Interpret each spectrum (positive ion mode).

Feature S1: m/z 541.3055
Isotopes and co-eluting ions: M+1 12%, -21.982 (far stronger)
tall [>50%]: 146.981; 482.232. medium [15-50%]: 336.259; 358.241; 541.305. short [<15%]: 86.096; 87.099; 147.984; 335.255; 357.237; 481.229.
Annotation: Tentatively the lipid LPC 18:3 (C26H48NO7P, [M+Na]+). The selected precursor is its M+1 isotope peak. Estimated probability 0.57. RT 101 s. CE 27.

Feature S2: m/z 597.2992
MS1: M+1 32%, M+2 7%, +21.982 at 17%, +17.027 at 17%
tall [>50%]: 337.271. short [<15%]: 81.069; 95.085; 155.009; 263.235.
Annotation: Likely the lipid LPI 18:2 (C27H49O12P, [M+H]+). Estimated probability 0.73. RT 103 s. CE 27.
Fragment ions: m/z 95.085 C7H11+; m/z 337.271 C21H37O3+

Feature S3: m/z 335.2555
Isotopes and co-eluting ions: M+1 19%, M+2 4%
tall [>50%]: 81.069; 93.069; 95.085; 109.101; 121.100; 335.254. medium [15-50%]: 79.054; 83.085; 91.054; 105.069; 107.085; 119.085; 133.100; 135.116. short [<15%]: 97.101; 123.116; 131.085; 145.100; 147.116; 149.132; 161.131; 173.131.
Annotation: Tentatively the lipid MG 18:3 (C21H36O4, [M+H-H2O]+). Estimated probability 0.68. RT 103 s. CE 27.
Fragment ions: m/z 79.054 C6H7+; m/z 81.069 C6H9+; m/z 83.085 C6H11+; m/z 91.054 C7H7+; m/z 93.069 C7H9+; m/z 95.085 C7H11+; m/z 97.101 C7H13+; m/z 105.069 C8H9+; m/z 107.085 C8H11+; m/z 109.101 C8H13+; m/z 119.085 C9H11+; m/z 121.100 C9H13+; m/z 123.116 C9H15+; m/z 131.085 C10H11+; m/z 133.100 C10H13+; m/z 135.116 C10H15+; m/z 145.100 C11H13+; m/z 147.116 C11H15+; m/z 149.132 C11H17+; m/z 161.131 C12H17+; m/z 173.131 C13H17+; m/z 335.254 C21H35O3+ precursor

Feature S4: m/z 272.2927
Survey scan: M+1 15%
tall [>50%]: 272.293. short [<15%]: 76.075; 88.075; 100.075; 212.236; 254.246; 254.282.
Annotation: Best ion formula, uncertain: C17H38NO+. RT 103 s. CE 27.

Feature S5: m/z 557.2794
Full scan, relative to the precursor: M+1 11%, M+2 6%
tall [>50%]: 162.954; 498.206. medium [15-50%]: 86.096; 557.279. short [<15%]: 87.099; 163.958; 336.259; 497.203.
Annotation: Precursor loses C3H9N to 498.206. By mass alone: 86.096 C5H12N+. RT 104 s. CE 27.

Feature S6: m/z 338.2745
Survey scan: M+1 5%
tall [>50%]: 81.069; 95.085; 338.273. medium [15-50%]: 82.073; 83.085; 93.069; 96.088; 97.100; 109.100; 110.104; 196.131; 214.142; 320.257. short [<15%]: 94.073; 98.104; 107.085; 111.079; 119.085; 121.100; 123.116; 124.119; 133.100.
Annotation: Likely the lipid MG 18:2 (C21H38O4, [M+H-H2O]+). The selected precursor is its M+1 isotope peak. Estimated probability 0.74. RT 104 s. CE 27.

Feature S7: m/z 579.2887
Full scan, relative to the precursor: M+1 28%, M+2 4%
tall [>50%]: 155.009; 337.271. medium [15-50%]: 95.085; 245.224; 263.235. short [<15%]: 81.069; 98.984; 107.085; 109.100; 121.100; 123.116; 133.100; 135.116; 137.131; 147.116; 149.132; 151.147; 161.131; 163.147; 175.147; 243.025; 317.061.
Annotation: Best ion formula, uncertain: C27H48O11P+. Estimated probability 0.81. RT 104 s. CE 27.
Fragment ions: m/z 81.069 C6H9+; m/z 95.085 C7H11+; m/z 98.984 H4O4P+; m/z 107.085 C8H11+; m/z 109.100 C8H13+; m/z 121.100 C9H13+; m/z 123.116 C9H15+; m/z 133.100 C10H13+; m/z 135.116 C10H15+; m/z 137.131 C10H17+; m/z 147.116 C11H15+; m/z 149.132 C11H17+; m/z 151.147 C11H19+; m/z 155.009 C3H8O5P+; m/z 161.131 C12H17+; m/z 163.147 C12H19+; m/z 175.147 C13H19+; m/z 245.224 C18H29+; m/z 263.235 C18H31O+; m/z 317.061 C9H18O10P+; m/z 337.271 C21H37O3+

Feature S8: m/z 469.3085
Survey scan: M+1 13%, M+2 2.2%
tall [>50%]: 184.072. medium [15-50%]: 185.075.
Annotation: Best ion formula, uncertain: C22H47NO7P+. The selected precursor is its M+1 isotope peak. Estimated probability 0.76. RT 105 s. CE 27.

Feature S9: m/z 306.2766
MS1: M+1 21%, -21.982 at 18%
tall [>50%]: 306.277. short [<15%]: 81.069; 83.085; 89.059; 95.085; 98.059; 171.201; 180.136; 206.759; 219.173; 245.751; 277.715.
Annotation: Best ion formula, uncertain: C20H36NO+. Estimated probability 0.79. RT 105 s. CE 27.
Fragment ions: m/z 81.069 C6H9+; m/z 83.085 C6H11+; m/z 95.085 C7H11+; m/z 98.059 C5H8NO+; m/z 180.136 C11H18NO+; m/z 219.173 C15H23O+ loss of C5H13N; m/z 306.277 C20H36NO+ precursor

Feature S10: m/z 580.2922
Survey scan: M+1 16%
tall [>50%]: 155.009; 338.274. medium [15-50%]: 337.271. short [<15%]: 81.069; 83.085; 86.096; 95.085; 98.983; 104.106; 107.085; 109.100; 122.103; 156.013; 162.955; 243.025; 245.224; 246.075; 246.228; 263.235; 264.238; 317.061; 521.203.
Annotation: Likely formula C27H47O11P ([M+H]+, ion C27H48O11P+). The selected precursor is its M+1 isotope peak. Estimated probability 0.70. RT 106 s. CE 27.

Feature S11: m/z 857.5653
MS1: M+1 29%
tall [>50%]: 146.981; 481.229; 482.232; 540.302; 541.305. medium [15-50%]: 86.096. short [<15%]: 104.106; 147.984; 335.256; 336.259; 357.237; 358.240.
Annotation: By mass alone: 104.106 C5H14NO+, 86.096 C5H12N+. RT 106 s. CE 27.

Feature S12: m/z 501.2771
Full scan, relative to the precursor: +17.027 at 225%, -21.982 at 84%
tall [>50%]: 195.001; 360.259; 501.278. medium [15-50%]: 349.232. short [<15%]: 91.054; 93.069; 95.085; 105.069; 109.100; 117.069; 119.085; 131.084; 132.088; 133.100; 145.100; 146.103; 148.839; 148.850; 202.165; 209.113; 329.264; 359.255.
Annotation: Best ion formula, uncertain: C25H43NO7P+. The selected precursor is its M+1 isotope peak. RT 106 s. CE 27.

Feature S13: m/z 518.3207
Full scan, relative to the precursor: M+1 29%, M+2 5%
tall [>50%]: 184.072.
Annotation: Likely the lipid LPC 18:3 (C26H48NO7P, [M+H]+). This ion alone may not settle the call. Estimated probability 0.72. RT 106 s. CE 27.
Fragment ions: m/z 184.072 C5H15NO4P+

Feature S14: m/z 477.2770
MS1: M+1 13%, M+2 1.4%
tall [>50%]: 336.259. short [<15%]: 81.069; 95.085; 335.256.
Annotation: Best ion formula, uncertain: C23H43NO7P+. The selected precursor is its M+1 isotope peak. RT 107 s. CE 27.

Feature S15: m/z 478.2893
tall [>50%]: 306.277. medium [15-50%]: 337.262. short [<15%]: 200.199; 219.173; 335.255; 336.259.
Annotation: Best ion formula, uncertain: C23H45NO7P+. This spectrum alone may not be enough to confirm it. Estimated probability 0.55. The spectrum may be mixed. RT 107 s. CE 27.
Fragment ions: m/z 200.199 C12H26NO+; m/z 306.277 C20H36NO+; m/z 335.255 C21H35O3+

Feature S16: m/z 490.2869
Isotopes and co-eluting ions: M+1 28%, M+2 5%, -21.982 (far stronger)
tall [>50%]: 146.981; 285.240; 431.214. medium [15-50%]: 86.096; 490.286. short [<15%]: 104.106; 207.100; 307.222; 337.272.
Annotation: Tentatively the lipid LPC 14:0 (C22H46NO7P, [M+Na]+). This ion alone may not settle the call. Estimated probability 0.65. RT 107 s. CE 27.
Fragment ions: m/z 86.096 C5H12N+; m/z 146.981 C2H5NaO4P+; m/z 207.100 C12H15O3+; m/z 285.240 C17H33O3+; m/z 431.214 C19H37NaO7P+ loss of C3H9N; m/z 490.286 C22H46NNaO7P+ precursor

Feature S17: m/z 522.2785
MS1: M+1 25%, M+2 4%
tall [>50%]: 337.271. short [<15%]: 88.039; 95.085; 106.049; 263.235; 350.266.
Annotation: Formula candidates: C24H45NO9P+ (100% of fragment height). RT 108 s. CE 27.

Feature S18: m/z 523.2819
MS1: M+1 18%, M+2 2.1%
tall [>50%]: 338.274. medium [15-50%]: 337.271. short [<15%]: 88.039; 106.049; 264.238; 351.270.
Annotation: Best ion formula, uncertain: C26H45NaO7P+. This ion alone may not settle the call. Estimated probability 0.71. RT 109 s. CE 27.

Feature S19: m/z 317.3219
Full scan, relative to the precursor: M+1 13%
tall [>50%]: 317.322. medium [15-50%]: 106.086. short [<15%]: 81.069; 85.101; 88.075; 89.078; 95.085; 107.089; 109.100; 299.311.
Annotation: Ion formula C19H42NO2+; adduct and structure open. The selected precursor is its M+1 isotope peak. Estimated probability 0.91. RT 109 s. CE 27.

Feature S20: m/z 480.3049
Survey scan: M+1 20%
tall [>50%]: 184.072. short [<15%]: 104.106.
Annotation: Tentatively the lipid LPC 15:1 (C23H46NO7P, [M+H]+). This spectrum alone may not be enough to confirm it. Estimated probability 0.56. RT 110 s. CE 27.
Fragment ions: m/z 184.072 C5H15NO4P+

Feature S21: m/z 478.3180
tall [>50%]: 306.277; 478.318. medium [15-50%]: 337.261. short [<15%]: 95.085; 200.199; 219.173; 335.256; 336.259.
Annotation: Formula candidates: C27H44NO6+ (90% of fragment height). The spectrum may be mixed. RT 111 s. CE 27.

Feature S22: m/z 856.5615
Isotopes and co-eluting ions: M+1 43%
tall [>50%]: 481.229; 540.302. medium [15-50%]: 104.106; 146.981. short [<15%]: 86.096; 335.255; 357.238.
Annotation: By mass alone: 104.106 C5H14NO+, 86.096 C5H12N+. RT 112 s. CE 27.

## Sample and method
Organism: Helicoverpa armigera
Acquired on: Thermo Fusion Tribrid Orbitrap
Study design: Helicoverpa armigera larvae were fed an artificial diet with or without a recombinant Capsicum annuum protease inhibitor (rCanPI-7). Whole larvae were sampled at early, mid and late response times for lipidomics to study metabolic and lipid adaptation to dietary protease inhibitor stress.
Medium: artificial diet
Method: positive mode
Material: whole larvae
Treatment: artificial diet (control)
Time: late response (48 h)
Dataset: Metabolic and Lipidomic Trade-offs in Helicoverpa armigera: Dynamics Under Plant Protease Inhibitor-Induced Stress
